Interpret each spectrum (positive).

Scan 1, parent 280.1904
'280.1906': 1.000 <C16H26NO3+ precursor>
'224.1285': 0.370 <C12H18NO3+ (loss of C4H8)>
'195.0808': 0.100
'224.0789': 0.096
'223.0755': 0.096
'251.0710': 0.074
'149.0236': 0.071 <C8H5O3+>
'123.1168': 0.034 <C9H15+>
'80.9481': 0.030
'95.0855': 0.026 <C7H11+>
'233.0581': 0.025
'167.0855': 0.023 <C13H11+>
'57.0703': 0.023 <C4H9+>
'81.0700': 0.023 <C6H9+>
'252.0757': 0.022
'133.0386': 0.021
ID: The ion is C16H26NO3+. A better scan would help confirm this. Confidence 0.97. Retention 260 s.

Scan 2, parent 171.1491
'171.1493': 1.000 <C9H19N2O+ precursor>
'89.0710': 0.661 <C3H9N2O+ (loss of C6H10)>
'100.1121': 0.531 <C6H14N+ (loss of C3H5NO)>
'72.0447': 0.448 <C3H6NO+ (loss of C6H13N)>
'130.0612': 0.375
'148.9771': 0.192
'83.0857': 0.165 <C6H11+ (loss of C3H8N2O)>
'142.1466': 0.118
'88.9526': 0.096
'55.0547': 0.090 <C4H7+>
'130.9665': 0.085
'147.9451': 0.074
'125.9607': 0.073
'69.0703': 0.032 <C5H9+>
'72.0809': 0.032 <C4H10N+ (loss of C5H9NO)>
'89.9399': 0.031
'107.0857': 0.029 <C8H11+ (loss of CH8N2O)>
'101.1154': 0.028
'70.0657': 0.023
'106.9629': 0.023
'125.0965': 0.022
ID: Ion C9H19N2O+, likely [M+H]+ of C9H18N2O; structure open. Confidence 0.90. Retention 260 s.

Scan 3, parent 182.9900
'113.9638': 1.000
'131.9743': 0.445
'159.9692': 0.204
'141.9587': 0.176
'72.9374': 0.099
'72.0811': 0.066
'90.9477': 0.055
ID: Reads as inorganic or metal-containing ion. Confidence 0.80. Retention 261 s.

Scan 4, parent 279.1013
'223.0756': 1.000 <C15H11O2+ (loss of C3H4O)>
'251.0703': 0.550 <C16H11O3+ (loss of C2H4)>
'167.0856': 0.451 <C13H11+>
'195.0803': 0.415 <C14H11O+ (loss of C4H4O2)>
'149.0234': 0.352 <C8H5O3+>
'233.0605': 0.151 <C16H9O2+ (loss of C2H6O)>
'57.0703': 0.074
'80.9480': 0.058
'179.0854': 0.056 <C14H11+>
'177.0726': 0.042
'153.1634': 0.040
'153.0979': 0.037
ID: Ion C18H15O3+, likely [M+H]+ of C18H14O3; structure open. Confidence 0.83. Retention 262 s.
Chance of each structure: 49% 2-ethoxy-3-phenylnaphthalene-1,4-dione, CCOC1=C(c2ccccc2)C(=O)c2ccccc2C1=O as [M+H]+ | 7% 2-ethoxy-6-phenylnaphthalene-1,4-dione, CCOC1=CC(=O)c2cc(-c3ccccc3)ccc2C1=O as [M+H]+ | 4% ethyl 2-[3-(2-hydroxyphenyl)prop-2-enoyl]benzoate, CCOC(=O)c1ccccc1C(=O)C=Cc1ccccc1O as [M+H-H2O]+ | 3% CCOC1=C(c2ccccc2)C(=O)C(=O)c2ccccc21 as [M+H]+ (in silico) | 37% other

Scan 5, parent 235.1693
'235.1694': 1.000 <C15H23O2+ precursor>
'179.1068': 0.241 <C11H15O2+ from *c1cc(C=O)cc(C(C)(C)C)c1O>
'57.0704': 0.206 <C4H9+ from *C(C)(C)C>
'123.0440': 0.017 <C7H7O2+>
'180.1096': 0.016
ID: [M+H]+ of C15H22O2, probably 3,5-Ditert-butyl-4-hydroxybenzaldehyde, CC(C)(C)c1cc(C=O)cc(C(C)(C)C)c1O. Confidence 0.88. Retention 262 s.
Chance of each structure for C15H22O2 [M+H]+: 88% 3,5-Ditert-butyl-4-hydroxybenzaldehyde, CC(C)(C)c1cc(C=O)cc(C(C)(C)C)c1O | 6% 3,5-Di-tert-butylsalicylaldehyde, CC(C)(C)c1cc(C=O)c(O)c(C(C)(C)C)c1 | 6% other

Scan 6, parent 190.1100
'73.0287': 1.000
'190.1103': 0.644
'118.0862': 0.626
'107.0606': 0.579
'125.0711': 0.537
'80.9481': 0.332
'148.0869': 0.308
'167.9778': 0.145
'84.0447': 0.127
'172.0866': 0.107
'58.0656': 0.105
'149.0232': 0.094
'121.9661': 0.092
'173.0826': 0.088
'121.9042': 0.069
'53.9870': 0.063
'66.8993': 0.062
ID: Ion formula probably C9H12N5+. This spectrum alone may not be enough to confirm it. Retention 263 s.

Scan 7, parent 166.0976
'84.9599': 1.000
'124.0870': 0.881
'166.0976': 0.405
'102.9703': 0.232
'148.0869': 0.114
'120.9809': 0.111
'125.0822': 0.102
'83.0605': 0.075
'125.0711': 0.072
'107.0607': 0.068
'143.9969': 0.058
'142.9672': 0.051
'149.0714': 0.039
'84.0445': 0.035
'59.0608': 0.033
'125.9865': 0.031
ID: Ion formula probably C8H12N3O+. Retention 264 s.

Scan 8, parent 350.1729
'136.0525': 1.000 <C8H8O2+•>
'80.9481': 0.410
'350.1750': 0.223 <C20H25NNaO3+ precursor>
'124.1120': 0.216 <C8H14N+>
'82.9456': 0.066
'180.0018': 0.060
'167.0520': 0.056
'327.1851': 0.054
'258.7664': 0.053
'305.0630': 0.052
ID: Ion formula probably C20H25NNaO3+. This ion alone may not settle the call. Confidence 0.59. Retention 265 s.

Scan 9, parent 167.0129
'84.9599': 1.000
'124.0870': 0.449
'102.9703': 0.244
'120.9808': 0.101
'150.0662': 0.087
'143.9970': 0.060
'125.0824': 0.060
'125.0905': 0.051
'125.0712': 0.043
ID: Probably not a sample metabolite as such: calcium adduct ion, CaC5H7N2O2+. Confidence 0.89. Retention 265 s.

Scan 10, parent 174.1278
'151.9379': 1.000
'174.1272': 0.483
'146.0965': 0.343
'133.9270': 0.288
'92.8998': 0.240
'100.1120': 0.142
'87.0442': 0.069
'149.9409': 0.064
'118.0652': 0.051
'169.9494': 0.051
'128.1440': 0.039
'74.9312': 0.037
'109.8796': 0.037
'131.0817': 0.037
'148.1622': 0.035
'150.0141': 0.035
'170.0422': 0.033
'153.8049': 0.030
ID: Ion formula probably C12H16N+. This spectrum alone may not be enough to confirm it. Some main peaks are unassigned, so the spectrum may be mixed. Retention 269 s.

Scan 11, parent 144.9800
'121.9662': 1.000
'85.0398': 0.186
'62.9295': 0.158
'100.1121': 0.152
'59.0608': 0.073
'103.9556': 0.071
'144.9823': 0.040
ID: No formula scored well. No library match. Retention 269 s.

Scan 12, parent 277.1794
'235.1692': 1.000 <C15H23O2+ (loss of C2H2O)>
'277.1793': 0.706 <C17H25O3+ precursor>
'57.0703': 0.149 <C4H9+>
'179.1068': 0.103 <C11H15O2+ (loss of C6H10O)>
'236.1731': 0.078
ID: Tentatively (2,6-ditert-butyl-4-formylphenyl) acetate, CC(=O)Oc1c(C(C)(C)C)cc(C=O)cc1C(C)(C)C or a related isomer (C17H24O3, [M+H]+). Confidence 0.51. Retention 271 s.
Chance of each structure for C17H24O3 [M+H]+: 27% (2,6-ditert-butyl-4-formylphenyl) acetate, CC(=O)Oc1c(C(C)(C)C)cc(C=O)cc1C(C)(C)C | 5% (2,4-ditert-butyl-6-formylphenyl) acetate, CC(=O)Oc1c(C=O)cc(C(C)(C)C)cc1C(C)(C)C | 3% (3,6-ditert-butyl-2-formylphenyl) acetate, CC(=O)Oc1c(C(C)(C)C)ccc(C(C)(C)C)c1C=O | 3% CC(=O)OC=C1C=C(C(C)(C)C)C(=O)C(C(C)(C)C)=C1 | 62% other

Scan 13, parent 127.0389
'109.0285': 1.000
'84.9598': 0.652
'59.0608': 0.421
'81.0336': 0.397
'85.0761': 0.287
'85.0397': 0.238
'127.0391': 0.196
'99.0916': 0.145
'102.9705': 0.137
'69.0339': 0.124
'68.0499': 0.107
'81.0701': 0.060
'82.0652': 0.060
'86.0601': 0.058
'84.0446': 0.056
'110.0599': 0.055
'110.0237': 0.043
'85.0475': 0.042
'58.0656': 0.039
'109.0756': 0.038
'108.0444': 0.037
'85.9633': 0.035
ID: The ion is C6H7O3+. A better scan would help confirm this. Retention 271 s.

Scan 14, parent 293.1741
'293.1742': 1.000 <C17H25O4+ precursor>
'237.1122': 0.695 <C13H17O4+ (loss of C4H8)>
'209.1173': 0.267 <C12H17O3+ (loss of C5H8O)>
'181.0496': 0.180 <C9H9O4+>
'57.0704': 0.153 <C4H9+>
'219.1013': 0.089 <C13H15O3+ (loss of C4H10O)>
'191.1067': 0.082 <C12H15O2+>
'153.0544': 0.063 <C8H9O3+>
'111.0440': 0.060 <C6H7O2+>
'251.1282': 0.051 <C14H19O4+ (loss of C3H6)>
'238.1153': 0.046
'159.0810': 0.032 <C11H11O+>
'195.1010': 0.029 <C11H15O3+ (loss of C6H10O)>
'149.1320': 0.029 <C11H17+>
'173.0960': 0.028 <C12H13O+>
'163.0389': 0.027
'149.0959': 0.027
'80.9479': 0.026
ID: Ion C17H25O4+, likely [M+H]+ of C17H24O4; structure open. Confidence 0.81. Retention 272 s.

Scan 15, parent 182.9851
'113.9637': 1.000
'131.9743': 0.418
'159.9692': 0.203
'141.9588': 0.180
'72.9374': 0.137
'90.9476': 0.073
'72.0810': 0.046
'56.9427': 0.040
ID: Reads as inorganic or metal-containing ion. Confidence 0.80. Retention 272 s.

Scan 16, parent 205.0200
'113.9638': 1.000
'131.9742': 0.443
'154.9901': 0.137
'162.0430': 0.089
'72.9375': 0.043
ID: Reads as inorganic or metal-containing ion. Confidence 0.80. Retention 275 s.

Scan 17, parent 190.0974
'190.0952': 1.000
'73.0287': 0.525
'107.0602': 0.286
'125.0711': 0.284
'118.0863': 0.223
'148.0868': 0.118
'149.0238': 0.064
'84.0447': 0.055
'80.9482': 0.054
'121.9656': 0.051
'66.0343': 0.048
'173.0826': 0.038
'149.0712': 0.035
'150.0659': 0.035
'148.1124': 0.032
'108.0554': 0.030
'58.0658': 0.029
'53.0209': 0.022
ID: Losses from the precursor: C2H2O to 148.0868. Low-mass fragments fit 107.0602 C6H7N2+, 84.0447 C4H6NO+, 66.0343 C4H4N+, 58.0658 C3H8N+. No formula scored well. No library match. Retention 276 s.

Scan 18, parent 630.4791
'89.0598': 1.000 <C4H9O2+>
'133.0860': 0.431 <C6H13O3+>
'57.0704': 0.208 <C4H9+>
'85.1013': 0.163 <C6H13+>
'177.1120': 0.084 <C8H17O4+>
'71.0859': 0.067 <C5H11+>
'80.9483': 0.058
'346.0308': 0.052
'573.6047': 0.048
'131.0705': 0.045 <C6H11O3+>
'221.0377': 0.044
'515.6792': 0.043
'395.8434': 0.042
'72.9852': 0.038
ID: Tentatively CCCCCCCCCCCOCCOCCOCCOCCOCCOCCOCCOCCOCCOCCO or a related isomer (C31H64O11, [M+NH4]+). Class: Organooxygen compounds. Confidence 0.58. Retention 276 s.
Chance of each structure for C31H64O11 [M+NH4]+: 58% CCCCCCCCCCCOCCOCCOCCOCCOCCOCCOCCOCCOCCOCCO | 42% other

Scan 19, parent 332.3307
'332.3311': 1.000 <C23H42N+ precursor>
'91.0543': 0.507 <C7H7+>
'240.2684': 0.262 <C16H34N+ (loss of C7H8)>
'58.0656': 0.188 <C3H8N+>
'80.9479': 0.029
'241.2732': 0.023
'149.0601': 0.021
'92.0576': 0.018
'106.8477': 0.016
ID: [M]+ of C23H42N; probably Benzyl-dimethyl-tetradecylammonium, CCCCCCCCCCCCCC[N+](C)(C)Cc1ccccc1 or a near isomer. Class: Benzene and substituted derivatives. Confidence 0.86. Retention 276 s.
Chance of each structure for C23H42N [M]+: 86% Benzyl-dimethyl-tetradecylammonium, CCCCCCCCCCCCCC[N+](C)(C)Cc1ccccc1 | 14% other

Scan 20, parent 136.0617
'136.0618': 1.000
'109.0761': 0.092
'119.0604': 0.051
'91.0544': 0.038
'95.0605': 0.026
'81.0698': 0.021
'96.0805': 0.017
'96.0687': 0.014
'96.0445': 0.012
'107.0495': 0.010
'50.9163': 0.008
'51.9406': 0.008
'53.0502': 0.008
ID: Ion formula probably C5H6N5+. Retention 276 s.

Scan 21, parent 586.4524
'89.0598': 1.000 <C4H9O2+>
'133.0860': 0.471 <C6H13O3+>
'85.1012': 0.190 <C6H13+>
'57.0703': 0.174 <C4H9+>
'71.0858': 0.172 <C5H11+>
'177.1124': 0.120 <C8H17O4+>
'73.0651': 0.088 <C4H9O+>
'87.0442': 0.044 <C4H7O2+>
'117.0913': 0.043 <C6H13O2+>
ID: Tentatively CCCCCCCCCCCOCCOCCOCCOCCOCCOCCOCCOCCOCCO or a related isomer (C29H60O10, [M+NH4]+). Confidence 0.53. Retention 277 s.
Chance of each structure for C29H60O10 [M+NH4]+: 53% CCCCCCCCCCCOCCOCCOCCOCCOCCOCCOCCOCCOCCO | 47% other

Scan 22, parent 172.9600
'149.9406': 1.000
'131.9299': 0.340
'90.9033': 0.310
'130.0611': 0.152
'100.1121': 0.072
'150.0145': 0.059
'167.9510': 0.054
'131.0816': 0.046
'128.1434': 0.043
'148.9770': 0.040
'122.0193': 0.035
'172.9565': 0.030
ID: Reads as inorganic or metal-containing ion. Confidence 0.80. Retention 277 s.

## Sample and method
Acquired on: Q Exactive
This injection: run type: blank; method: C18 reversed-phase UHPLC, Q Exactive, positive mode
Project: EMP 500 Metabolomics
Repository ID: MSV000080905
